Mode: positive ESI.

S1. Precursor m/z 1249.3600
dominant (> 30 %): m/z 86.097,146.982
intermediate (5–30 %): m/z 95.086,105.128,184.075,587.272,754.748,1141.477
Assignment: Small ions: 95.086 C7H11+, 86.097 C5H12N+. No confident formula. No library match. RT 7.4 min.

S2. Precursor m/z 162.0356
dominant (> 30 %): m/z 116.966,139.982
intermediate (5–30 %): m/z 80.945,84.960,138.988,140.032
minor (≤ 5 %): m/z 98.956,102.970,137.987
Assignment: Likely inorganic or metal-containing ion. RT 3.0 min.

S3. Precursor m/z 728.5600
dominant (> 30 %): m/z 184.073 [C5H15NO4P+]
intermediate (5–30 %): m/z 67.055 [C5H7+],69.071 [C5H9+],81.071 [C6H9+],83.086 [C6H11+],86.096 [C5H12N+],95.086 [C7H11+],97.102 [C7H13+],109.102 [C8H13+],337.272 [C21H37O3+],338.282,339.292,392.298
Assignment: Best ion formula, uncertain: C41H79NO7P+. RT 5.2 min.

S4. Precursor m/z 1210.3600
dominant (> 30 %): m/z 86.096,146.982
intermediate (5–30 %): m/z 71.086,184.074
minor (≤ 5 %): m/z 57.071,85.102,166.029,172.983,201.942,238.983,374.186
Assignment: Small ions: 86.096 C5H12N+, 71.086 C5H11+. No confident formula. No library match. RT 6.8 min.

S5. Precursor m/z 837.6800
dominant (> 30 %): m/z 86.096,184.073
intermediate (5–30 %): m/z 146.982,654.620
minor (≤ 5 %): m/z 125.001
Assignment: Best ion formula, uncertain: C47H93N2NaO6P+. The selected precursor is its M+2 isotope peak. RT 7.0 min.

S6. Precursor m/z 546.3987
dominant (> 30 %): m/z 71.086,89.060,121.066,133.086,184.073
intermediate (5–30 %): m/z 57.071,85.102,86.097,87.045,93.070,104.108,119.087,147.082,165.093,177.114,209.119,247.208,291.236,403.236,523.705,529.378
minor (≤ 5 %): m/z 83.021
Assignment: Small ions: 119.087 C9H11+, 104.108 C5H14NO+, 93.070 C7H9+, 89.060 C4H9O2+, 87.045 C4H7O2+, 86.097 C5H12N+, 85.102 C6H13+, 71.086 C5H11+, 57.071 C4H9+. Possible markers: 89.060 (polyethylene glycol unit). No confident formula. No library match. RT 5.2 min.

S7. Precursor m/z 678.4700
dominant (> 30 %): m/z 89.060,133.088,184.073 [C5H15NO4P+]
intermediate (5–30 %): m/z 57.070 [C4H9+],71.086 [C5H11+],85.102 [C6H13+],86.097 [C5H12N+],87.045 [C4H7O2+],121.065 [C8H9O+],177.115,185.078,247.209,291.235
minor (≤ 5 %): m/z 131.072 [C6H11O3+]
Assignment: C35H69NO9P+; most likely C35H68NO9P as [M+H]+. No structure assigned. Likely class: Glycerophospholipids. A better scan would help confirm this. RT 5.2 min.

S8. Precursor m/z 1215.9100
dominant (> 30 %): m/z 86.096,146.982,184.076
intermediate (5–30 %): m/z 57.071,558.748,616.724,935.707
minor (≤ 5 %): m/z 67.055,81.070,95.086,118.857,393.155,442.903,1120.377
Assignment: Small ions: 86.096 C5H12N+, 57.071 C4H9+. No confident formula. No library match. RT 6.2 min.

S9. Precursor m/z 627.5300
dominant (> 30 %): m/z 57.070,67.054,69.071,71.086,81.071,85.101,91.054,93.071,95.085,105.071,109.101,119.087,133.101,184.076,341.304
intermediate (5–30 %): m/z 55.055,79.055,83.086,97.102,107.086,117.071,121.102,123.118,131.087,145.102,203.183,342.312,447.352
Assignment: Small ions: 145.102 C11H13+, 133.101 C10H13+, 123.118 C9H15+, 121.102 C9H13+, 109.101 C8H13+, 107.086 C8H11+, 105.071 C8H9+, 97.102 C7H13+, 95.085 C7H11+, 93.071 C7H9+, 91.054 C7H7+, 85.101 C6H13+, 83.086 C6H11+, 81.071 C6H9+, 79.055 C6H7+, 71.086 C5H11+, 69.071 C5H9+, 67.054 C5H7+, 57.070 C4H9+, 55.055 C4H7+. Possible markers: 91.054 (benzyl or tropylium). No confident formula. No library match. RT 5.3 min.

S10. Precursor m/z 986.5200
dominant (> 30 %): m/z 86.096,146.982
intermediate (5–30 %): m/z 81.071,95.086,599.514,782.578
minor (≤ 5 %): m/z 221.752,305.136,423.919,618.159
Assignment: Small ions: 95.086 C7H11+, 86.096 C5H12N+, 81.071 C6H9+. Possible markers: 86.096 (leucine or isoleucine immonium). No confident formula. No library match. RT 6.4 min.

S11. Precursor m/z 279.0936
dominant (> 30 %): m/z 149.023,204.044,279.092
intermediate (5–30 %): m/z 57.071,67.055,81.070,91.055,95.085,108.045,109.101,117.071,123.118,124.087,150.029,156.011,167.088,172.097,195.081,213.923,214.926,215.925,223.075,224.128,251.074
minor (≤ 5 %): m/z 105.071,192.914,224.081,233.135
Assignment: Small ions: 108.045 C6H6NO+, 95.085 C7H11+, 91.055 C7H7+, 81.070 C6H9+, 67.055 C5H7+, 57.071 C4H9+. No confident formula. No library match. RT 5.1 min.

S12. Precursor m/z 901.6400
dominant (> 30 %): m/z 86.096 [C5H12N+],146.982,184.073 [C5H15NO4P+],325.001
intermediate (5–30 %): m/z 57.070 [C4H9+],67.055 [C5H7+],69.070 [C5H9+],71.074,71.086 [C5H11+],81.070 [C6H9+],83.086 [C6H11+],85.102 [C6H13+],95.086 [C7H11+],97.102 [C7H13+],104.107 [C5H14NO+],109.102 [C8H13+],185.079,281.010,286.990,297.011,311.998,315.016,326.004,341.311,625.531,650.585,651.596,652.606 [C44H78NO2+]
Assignment: Best ion formula, uncertain: C52H90N2O8P+. RT 7.7 min.

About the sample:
Instrument: Q Exactive
Method: C18 RP-UHPLC, positive mode, Q Exactive
Run type: blank
Dataset: ONR HumanStudy
MassIVE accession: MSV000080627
